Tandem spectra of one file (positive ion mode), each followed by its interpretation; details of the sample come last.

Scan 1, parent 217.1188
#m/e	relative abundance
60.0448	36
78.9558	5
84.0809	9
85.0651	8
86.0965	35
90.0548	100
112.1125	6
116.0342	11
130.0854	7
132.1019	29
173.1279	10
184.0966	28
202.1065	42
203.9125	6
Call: Tentative formulas, best first: C9H17N2O4+ 0.45. Small ions: 132.1019 C6H14NO2+, 116.0342 C4H6NO3+, 112.1125 C7H14N+, 90.0548 C3H8NO2+, 86.0965 C5H12N+, 85.0651 C5H9O+, 84.0809 C5H10N+, 60.0448 C2H6NO+. Possible markers: 86.0965 (leucine or isoleucine immonium). tR 38 s.

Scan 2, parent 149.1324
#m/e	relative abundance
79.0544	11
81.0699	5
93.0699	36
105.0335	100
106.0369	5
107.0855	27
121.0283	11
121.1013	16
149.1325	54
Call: Composition C11H17+; not identified further. tR 347 s.

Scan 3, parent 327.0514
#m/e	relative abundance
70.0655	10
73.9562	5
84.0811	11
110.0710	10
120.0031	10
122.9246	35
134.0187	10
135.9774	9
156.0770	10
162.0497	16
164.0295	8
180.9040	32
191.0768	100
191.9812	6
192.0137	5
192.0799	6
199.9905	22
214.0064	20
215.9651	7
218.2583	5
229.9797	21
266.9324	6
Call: Small ions: 156.0770 C6H10N3O2+, 110.0710 C5H8N3+, 84.0811 C5H10N+, 70.0655 C4H8N+. tR 16 s.

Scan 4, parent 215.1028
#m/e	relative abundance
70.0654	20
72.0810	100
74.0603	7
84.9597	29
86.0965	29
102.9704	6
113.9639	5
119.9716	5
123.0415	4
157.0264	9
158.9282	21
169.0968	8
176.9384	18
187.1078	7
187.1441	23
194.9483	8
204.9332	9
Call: Best ion formula, uncertain: C9H15N2O4+. This spectrum alone may not be enough to confirm it. Confidence 0.72. tR 155 s.
Annotated peaks: 187.1078 C8H15N2O3+ (loss of CO); 169.0968 C8H13N2O2+ (loss of CH2O2); 86.0965 C5H12N+; 74.0603 C3H8NO+; 72.0810 C4H10N+; 70.0654 C4H8N+

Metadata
Organism or sample type: Rattus norvegicus
Acquired on: Q Exactive
Preparation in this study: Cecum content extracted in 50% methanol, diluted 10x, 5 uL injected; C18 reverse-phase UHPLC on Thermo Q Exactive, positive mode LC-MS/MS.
Material: cecum
Setting: site NY
Extract: 50% MeOH
Method: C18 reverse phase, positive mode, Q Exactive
Title: CMI - SEED - Cecum Metabolomics
